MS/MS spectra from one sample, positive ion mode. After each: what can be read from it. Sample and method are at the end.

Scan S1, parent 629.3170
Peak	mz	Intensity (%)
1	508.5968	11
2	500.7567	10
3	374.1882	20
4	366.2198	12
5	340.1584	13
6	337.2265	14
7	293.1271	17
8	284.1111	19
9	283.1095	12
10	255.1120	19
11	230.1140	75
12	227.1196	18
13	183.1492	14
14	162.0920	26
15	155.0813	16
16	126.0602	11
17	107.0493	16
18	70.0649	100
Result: By mass alone: 107.0493 C7H7O+, 70.0649 C4H8N+. Possible markers: 70.0649 (proline immonium). RT 691 s.

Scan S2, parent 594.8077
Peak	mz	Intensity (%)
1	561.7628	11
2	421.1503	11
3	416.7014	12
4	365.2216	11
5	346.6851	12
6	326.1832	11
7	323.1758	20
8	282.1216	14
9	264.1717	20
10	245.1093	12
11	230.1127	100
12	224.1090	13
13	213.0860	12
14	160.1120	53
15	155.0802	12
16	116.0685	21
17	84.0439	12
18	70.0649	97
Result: By mass alone: 160.1120 C11H14N+, 84.0439 C4H6NO+, 70.0649 C4H8N+. Possible markers: 70.0649 (proline immonium). RT 687 s.

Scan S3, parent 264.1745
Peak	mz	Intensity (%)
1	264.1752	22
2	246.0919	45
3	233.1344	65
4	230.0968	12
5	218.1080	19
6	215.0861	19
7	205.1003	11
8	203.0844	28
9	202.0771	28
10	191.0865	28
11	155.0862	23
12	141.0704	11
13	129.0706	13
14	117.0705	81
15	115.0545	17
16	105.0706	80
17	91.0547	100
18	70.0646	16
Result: Tentatively Nortriptyline, CNCCC=C1c2ccccc2CCc2ccccc21 or a related isomer (C19H21N, [M+H]+). Class: Dibenzocycloheptenes. RT 693 s.
Possible structures for C19H21N [M+H]+ (probability): Nortriptyline, CNCCC=C1c2ccccc2CCc2ccccc21: 43%; something else: 57%
Fragment ions: 70.0646 C4H8N+ (loss of C15H14); 91.0547 C7H7+ (loss of C12H15N); 105.0706 C8H9+ (loss of C11H13N); 115.0545 C9H7+ (loss of C10H15N); 117.0705 C9H9+ (loss of C10H13N); 129.0706 C10H9+ (loss of C9H13N); 141.0704 C11H9+ (loss of C8H13N); 155.0862 C12H11+ (loss of C7H11N); 191.0865 C15H11+ (loss of C4H11N); 264.1752 C19H22N+ (precursor)

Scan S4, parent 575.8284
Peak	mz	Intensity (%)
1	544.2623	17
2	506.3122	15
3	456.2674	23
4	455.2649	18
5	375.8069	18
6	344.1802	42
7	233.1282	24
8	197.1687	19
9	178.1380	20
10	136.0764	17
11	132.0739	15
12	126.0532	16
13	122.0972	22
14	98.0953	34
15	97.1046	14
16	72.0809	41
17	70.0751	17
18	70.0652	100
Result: By mass alone: 136.0764 C8H10NO+, 122.0972 C8H12N+, 72.0809 C4H10N+, 70.0652 C4H8N+. Possible markers: 136.0764 (tyrosine immonium), 70.0652 (proline immonium). RT 685 s.

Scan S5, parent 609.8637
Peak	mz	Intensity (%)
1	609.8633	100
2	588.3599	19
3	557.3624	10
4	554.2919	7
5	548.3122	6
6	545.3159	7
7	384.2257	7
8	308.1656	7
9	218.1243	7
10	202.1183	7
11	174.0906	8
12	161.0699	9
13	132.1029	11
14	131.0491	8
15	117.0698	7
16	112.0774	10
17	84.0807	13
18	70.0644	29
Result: By mass alone: 117.0698 C9H9+, 84.0807 C5H10N+. Possible markers: 84.0807 (lysine or pipecolate immonium). RT 695 s.

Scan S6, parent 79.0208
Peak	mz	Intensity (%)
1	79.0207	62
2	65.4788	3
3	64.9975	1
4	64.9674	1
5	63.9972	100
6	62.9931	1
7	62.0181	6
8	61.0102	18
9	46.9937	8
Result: Likely Dimethyl sulfoxide, C[S+](C)[O-] (C2H6OS, [M+H]+). RT 686 s.
Possible structures for C2H6OS [M+H]+ (probability): Dimethyl sulfoxide, C[S+](C)[O-]: 78%; something else: 22%
Fragment ions: 61.0102 C2H5S+ (loss of H2O); 79.0207 C2H7OS+ (precursor)

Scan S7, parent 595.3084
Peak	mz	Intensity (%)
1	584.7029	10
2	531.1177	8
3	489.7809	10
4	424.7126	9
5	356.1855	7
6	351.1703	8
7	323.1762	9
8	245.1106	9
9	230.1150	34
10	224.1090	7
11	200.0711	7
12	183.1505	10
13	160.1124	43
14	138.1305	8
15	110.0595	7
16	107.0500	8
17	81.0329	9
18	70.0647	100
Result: By mass alone: 160.1124 C11H14N+, 70.0647 C4H8N+. Possible markers: 70.0647 (proline immonium). RT 688 s.

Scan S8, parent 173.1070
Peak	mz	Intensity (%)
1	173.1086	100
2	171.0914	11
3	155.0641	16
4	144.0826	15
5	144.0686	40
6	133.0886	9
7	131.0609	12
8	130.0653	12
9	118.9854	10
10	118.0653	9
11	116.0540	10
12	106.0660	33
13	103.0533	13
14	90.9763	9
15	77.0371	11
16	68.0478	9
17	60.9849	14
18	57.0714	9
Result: Best ion formula, uncertain: C11H13N2+. RT 691 s.

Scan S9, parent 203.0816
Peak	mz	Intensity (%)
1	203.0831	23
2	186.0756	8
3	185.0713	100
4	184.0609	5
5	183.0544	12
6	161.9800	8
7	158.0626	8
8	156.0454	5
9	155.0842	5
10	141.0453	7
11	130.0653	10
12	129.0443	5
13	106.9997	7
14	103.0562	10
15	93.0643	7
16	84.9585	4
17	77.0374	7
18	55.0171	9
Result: Likely Vasicinone, O=c1c2ccccc2nc2n1CCC2O (C11H10N2O2, [M+H]+). Class: Diazanaphthalenes. This scan alone may not settle the call. RT 689 s.
Possible structures for C11H10N2O2 [M+H]+ (probability): Vasicinone, O=c1c2ccccc2nc2n1CCC2O: 81%; something else: 19%
Fragment ions: 55.0171 C3H3O+ (loss of C8H8N2O); 129.0443 C8H5N2+ (loss of C3H6O2); 130.0653 C9H8N+ (loss of C2H3NO2); 141.0453 C9H5N2+ (loss of C2H6O2); 156.0454 C10H6NO+ (loss of CH5NO); 185.0713 C11H9N2O+ (loss of H2O); 203.0831 C11H11N2O2+ (precursor)

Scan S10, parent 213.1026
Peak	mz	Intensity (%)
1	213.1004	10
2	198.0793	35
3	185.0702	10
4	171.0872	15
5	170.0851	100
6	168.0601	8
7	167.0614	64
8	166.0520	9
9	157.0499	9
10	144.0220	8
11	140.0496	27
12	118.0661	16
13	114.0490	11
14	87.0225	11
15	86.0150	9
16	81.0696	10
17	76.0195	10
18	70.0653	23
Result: C13H13N2O+; most likely C13H12N2O as [M+H]+. No structure assigned. RT 689 s.
Possible structures for C13H12N2O [M+H]+ (probability): Harmine, COc1ccc2c(c1)[nH]c1c(C)nccc12: 25%; 6-Methoxyharman, COc1ccc2[nH]c3c(C)nccc3c2c1: 14%; COc1ccc2nc3c(C)[nH]ccc-3c2c1 (in silico): 3%; something else: 58%
Fragment ions: 70.0653 C4H8N+ (loss of C9H5NO); 81.0696 C6H9+ (loss of C7H4N2O); 118.0661 C8H8N+ (loss of C5H5NO); 140.0496 C10H6N+ (loss of C3H7NO); 167.0614 C11H7N2+ (loss of C2H6O); 185.0702 C11H9N2O+ (loss of C2H4); 198.0793 C12H10N2O+•; 213.1004 C13H13N2O+ (precursor)

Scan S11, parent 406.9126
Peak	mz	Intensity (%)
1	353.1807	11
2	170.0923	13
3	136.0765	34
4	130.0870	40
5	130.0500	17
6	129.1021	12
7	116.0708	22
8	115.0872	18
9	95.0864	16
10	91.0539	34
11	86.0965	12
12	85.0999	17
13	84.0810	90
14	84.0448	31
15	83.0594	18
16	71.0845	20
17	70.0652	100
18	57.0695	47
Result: By mass alone: 170.0923 C7H12N3O2+, 136.0765 C8H10NO+, 130.0870 C6H12NO2+, 130.0500 C5H8NO3+, 129.1021 C6H13N2O+, 116.0708 C5H10NO2+, 115.0872 C5H11N2O+, 91.0539 C7H7+, 86.0965 C5H12N+, 84.0810 C5H10N+, 84.0448 C4H6NO+, 70.0652 C4H8N+, 57.0695 C4H9+. Possible markers: 136.0765 (tyrosine immonium), 91.0539 (benzyl or tropylium), 84.0810 (lysine or pipecolate immonium). RT 694 s.

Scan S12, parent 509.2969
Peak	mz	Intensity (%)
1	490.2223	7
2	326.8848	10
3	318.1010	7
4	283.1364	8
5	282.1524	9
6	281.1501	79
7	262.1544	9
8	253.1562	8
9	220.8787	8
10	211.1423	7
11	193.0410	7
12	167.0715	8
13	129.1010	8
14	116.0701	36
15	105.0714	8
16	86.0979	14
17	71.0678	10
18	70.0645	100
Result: C25H41N4O7+; most likely C25H40N4O7 as [M+H]+. No structure assigned. This scan alone may not settle the call. RT 691 s.
Fragment ions: 70.0645 C4H8N+; 116.0701 C5H10NO2+; 262.1544 C14H20N3O2+; 281.1501 C14H21N2O4+

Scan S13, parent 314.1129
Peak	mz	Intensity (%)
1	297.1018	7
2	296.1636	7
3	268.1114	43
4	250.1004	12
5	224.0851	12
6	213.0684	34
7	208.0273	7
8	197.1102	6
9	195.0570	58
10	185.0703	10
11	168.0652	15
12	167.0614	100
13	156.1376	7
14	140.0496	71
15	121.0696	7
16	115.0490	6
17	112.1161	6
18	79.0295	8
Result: Ion formula C16H16N3O4+; adduct and structure open. This scan alone may not settle the call. RT 687 s.

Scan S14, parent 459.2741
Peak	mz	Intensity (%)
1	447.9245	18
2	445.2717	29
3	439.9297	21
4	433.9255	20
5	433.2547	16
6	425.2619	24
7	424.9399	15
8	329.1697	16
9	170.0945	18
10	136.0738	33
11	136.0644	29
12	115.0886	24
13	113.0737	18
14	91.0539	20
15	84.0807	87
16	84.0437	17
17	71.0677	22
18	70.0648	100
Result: By mass alone: 91.0539 C7H7+, 84.0807 C5H10N+, 70.0648 C4H8N+. Possible markers: 91.0539 (benzyl or tropylium), 84.0807 (lysine or pipecolate immonium), 70.0648 (proline immonium). RT 688 s.

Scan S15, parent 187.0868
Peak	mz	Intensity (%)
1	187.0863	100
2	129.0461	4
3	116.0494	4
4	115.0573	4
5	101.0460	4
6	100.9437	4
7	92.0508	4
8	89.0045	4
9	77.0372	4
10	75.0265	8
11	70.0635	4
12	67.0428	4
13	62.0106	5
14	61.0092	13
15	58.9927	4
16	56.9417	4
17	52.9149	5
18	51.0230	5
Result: Best ion formula, uncertain: C11H11N2O+. This scan alone may not settle the call. RT 692 s.

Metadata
Species: Pseudomonas aeruginosa
Instrument: timsTOF Pro
Time: grown to OD600 about 2
Extract: methanol
Medium: LB medium
Material: bacterial cell pellet
Strain: isolate CH2690
Method: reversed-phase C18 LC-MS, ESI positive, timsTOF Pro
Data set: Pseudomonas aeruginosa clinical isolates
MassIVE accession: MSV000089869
